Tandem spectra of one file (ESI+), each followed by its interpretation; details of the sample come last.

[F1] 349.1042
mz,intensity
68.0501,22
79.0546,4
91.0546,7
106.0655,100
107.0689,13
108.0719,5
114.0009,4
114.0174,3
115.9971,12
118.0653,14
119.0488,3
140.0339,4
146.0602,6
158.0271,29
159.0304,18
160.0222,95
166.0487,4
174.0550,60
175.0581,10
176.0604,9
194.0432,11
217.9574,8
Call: Small ions: 118.0653 C8H8N+, 106.0655 C7H8N+, 91.0546 C7H7+. Ranked ion formulas (unconfirmed): C17H21N2O2S2+ 0.14. Eluted at 2.4 min.

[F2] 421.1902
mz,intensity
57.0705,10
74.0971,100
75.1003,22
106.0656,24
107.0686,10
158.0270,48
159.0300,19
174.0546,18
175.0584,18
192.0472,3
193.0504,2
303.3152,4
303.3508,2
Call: Best ion formula, uncertain: C20H29N4O4S+. (p = 0.51). Eluted at 2.4 min.
Annotated peaks: 175.0584 C11H11S+ | 174.0546 C10H8NO2+ | 158.0270 C6H8NO2S+ | 106.0656 C7H8N+ | 74.0971 C4H12N+ | 57.0705 C4H9+

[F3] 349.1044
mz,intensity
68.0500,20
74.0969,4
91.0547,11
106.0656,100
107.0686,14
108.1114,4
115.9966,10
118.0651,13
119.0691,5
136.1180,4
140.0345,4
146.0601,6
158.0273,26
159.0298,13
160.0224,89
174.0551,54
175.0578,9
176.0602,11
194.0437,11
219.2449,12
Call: Best ion formula, uncertain: C16H18N3O4S+. What was isolated is the M+1 isotope of that ion. (p = 0.73). Eluted at 2.4 min.

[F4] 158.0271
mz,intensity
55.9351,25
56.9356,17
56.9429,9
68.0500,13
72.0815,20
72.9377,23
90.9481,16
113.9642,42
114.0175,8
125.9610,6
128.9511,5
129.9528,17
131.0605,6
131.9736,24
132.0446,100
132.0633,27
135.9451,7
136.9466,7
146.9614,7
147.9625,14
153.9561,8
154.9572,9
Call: Best ion formula, uncertain: C6H8NO2S+. Much of the strong signal is not assigned to this ion. Eluted at 2.4 min.

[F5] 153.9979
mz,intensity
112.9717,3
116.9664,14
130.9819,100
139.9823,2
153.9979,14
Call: Likely inorganic or metal-containing ion. (p = 0.80). Eluted at 2.4 min.

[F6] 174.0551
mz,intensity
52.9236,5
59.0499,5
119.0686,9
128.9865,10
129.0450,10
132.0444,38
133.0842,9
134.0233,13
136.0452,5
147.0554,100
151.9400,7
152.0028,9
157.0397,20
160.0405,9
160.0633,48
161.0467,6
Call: Best ion formula, uncertain: C10H8NO2+. This scan alone may not settle the call. Much of the strong signal is not assigned to this ion. Eluted at 2.5 min.

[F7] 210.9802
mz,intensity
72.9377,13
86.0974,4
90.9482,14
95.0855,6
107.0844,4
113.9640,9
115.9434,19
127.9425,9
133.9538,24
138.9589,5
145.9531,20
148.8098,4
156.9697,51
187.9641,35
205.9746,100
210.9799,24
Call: Likely inorganic or metal-containing ion. (p = 0.80). Eluted at 2.5 min.

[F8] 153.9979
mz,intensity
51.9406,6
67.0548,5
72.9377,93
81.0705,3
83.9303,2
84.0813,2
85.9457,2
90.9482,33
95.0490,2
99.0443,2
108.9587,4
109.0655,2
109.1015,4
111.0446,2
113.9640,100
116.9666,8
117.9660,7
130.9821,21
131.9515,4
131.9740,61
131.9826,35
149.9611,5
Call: Likely inorganic or metal-containing ion. (p = 0.80). Eluted at 2.5 min.

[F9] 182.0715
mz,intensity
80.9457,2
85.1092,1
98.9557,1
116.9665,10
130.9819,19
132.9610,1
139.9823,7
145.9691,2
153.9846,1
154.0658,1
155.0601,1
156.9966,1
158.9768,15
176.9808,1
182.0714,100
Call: Likely inorganic or metal-containing ion. (p = 0.80). Eluted at 2.5 min.

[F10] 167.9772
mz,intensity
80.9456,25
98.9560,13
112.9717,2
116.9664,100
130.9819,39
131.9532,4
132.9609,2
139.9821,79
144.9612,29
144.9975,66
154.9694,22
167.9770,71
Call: Likely inorganic or metal-containing ion. (p = 0.80). Eluted at 2.5 min.

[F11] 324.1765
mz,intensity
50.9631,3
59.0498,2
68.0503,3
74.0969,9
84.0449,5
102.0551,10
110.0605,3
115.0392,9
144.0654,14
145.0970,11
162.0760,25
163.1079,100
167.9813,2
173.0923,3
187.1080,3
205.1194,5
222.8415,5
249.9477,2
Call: C12H26N3O7+; most likely C12H25N3O7 as [M+H]+. No structure assigned. (p = 0.98). Eluted at 2.5 min.
Annotated peaks: 205.1194 C8H17N2O4+ | 163.1079 C6H15N2O3+ | 162.0760 C6H12NO4+ | 145.0970 C6H13N2O2+ | 144.0654 C6H10NO3+ | 115.0392 C5H7O3+ | 102.0551 C4H8NO2+ | 84.0449 C4H6NO+ | 74.0969 C4H12N+
Ranked candidates for C12H25N3O7 [M+H]+: 27% 4-O-(6-Amino-6-deoxy-glucopyranosyl)-2-deoxy-streptamine, NCC1OC(OC2C(N)CC(N)C(O)C2O)C(O)C(O)C1O | 21% Paromamine, NC1CC(N)C(OC2OC(CO)C(O)C(O)C2N)C(O)C1O | 10% Tobramycin, fragment AB or degraded, NC1CC(N)C(OC2OC(CO)C(O)C(N)C2O)C(O)C1O | 42% none of these

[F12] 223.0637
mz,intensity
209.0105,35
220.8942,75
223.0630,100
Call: Likely metal adduct ion. This scan alone may not settle the call. (p = 0.82). Eluted at 2.5 min.

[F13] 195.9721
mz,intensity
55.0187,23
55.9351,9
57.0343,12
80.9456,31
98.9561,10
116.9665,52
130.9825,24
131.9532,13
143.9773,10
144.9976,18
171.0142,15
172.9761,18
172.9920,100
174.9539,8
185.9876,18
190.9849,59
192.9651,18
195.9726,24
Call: Likely inorganic or metal-containing ion. (p = 0.80). Eluted at 2.5 min.

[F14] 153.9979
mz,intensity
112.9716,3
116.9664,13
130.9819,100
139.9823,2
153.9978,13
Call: Likely inorganic or metal-containing ion. (p = 0.80). Eluted at 2.5 min.

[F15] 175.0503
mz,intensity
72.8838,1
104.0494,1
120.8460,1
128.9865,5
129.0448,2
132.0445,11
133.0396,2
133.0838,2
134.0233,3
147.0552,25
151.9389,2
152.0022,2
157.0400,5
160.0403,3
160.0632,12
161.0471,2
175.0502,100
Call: Likely Toluene diisocyanate, Cc1ccc(N=C=O)cc1N=C=O (C9H6N2O2, [M+H]+). (p = 0.73). Eluted at 2.5 min.
Annotated peaks: 175.0502 precursor | 157.0400 C9H5N2O+ | 147.0552 C8H7N2O+ | 134.0233 C7H4NO2+ | 133.0396 C7H5N2O+ | 132.0445 C8H6NO+ | 129.0448 C8H5N2+ | 104.0494 C7H6N+
Ranked candidates for C9H6N2O2 [M+H]+: 73% Toluene diisocyanate, Cc1ccc(N=C=O)cc1N=C=O | 11% toluene 2,6-diisocyanate, Cc1c(N=C=O)cccc1N=C=O | 16% none of these

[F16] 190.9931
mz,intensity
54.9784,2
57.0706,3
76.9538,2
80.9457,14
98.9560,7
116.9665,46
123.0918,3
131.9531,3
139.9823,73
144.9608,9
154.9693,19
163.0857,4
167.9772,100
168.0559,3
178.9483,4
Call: Likely inorganic or metal-containing ion. (p = 0.80). Eluted at 2.6 min.

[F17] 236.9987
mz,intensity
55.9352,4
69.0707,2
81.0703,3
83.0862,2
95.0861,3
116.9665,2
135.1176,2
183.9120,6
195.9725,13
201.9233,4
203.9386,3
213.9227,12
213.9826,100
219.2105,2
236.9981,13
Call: Likely inorganic or metal-containing ion. (p = 0.80). Eluted at 2.6 min.

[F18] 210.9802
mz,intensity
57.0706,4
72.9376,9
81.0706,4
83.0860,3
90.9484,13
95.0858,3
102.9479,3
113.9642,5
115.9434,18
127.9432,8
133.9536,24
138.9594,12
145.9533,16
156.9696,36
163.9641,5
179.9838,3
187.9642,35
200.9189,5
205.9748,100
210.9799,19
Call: Likely inorganic or metal-containing ion. (p = 0.80). Eluted at 2.6 min.

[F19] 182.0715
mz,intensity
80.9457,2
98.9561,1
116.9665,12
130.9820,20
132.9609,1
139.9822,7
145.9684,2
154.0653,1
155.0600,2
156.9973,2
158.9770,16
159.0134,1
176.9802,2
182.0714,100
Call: Likely inorganic or metal-containing ion. (p = 0.80). Eluted at 2.6 min.

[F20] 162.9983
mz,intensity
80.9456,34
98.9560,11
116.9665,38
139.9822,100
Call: Likely inorganic or metal-containing ion. (p = 0.80). Eluted at 2.6 min.

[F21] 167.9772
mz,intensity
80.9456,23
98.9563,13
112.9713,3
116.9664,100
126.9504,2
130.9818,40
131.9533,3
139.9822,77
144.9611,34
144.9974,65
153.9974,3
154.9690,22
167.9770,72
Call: Likely inorganic or metal-containing ion. (p = 0.80). Eluted at 2.6 min.

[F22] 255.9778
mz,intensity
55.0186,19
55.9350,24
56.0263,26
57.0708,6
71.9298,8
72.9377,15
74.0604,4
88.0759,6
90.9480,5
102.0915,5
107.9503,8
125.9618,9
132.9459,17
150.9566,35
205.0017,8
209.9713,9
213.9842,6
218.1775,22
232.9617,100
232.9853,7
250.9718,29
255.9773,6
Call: Likely inorganic or metal-containing ion. (p = 0.80). Eluted at 2.6 min.

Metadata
MS platform: Q Exactive HF
Preparation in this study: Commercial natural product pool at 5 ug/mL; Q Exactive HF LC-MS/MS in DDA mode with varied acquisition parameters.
Sample: method: DDA, isotope exclusion off; material: commercial natural products pool; dose: 5 ug/mL
Dataset: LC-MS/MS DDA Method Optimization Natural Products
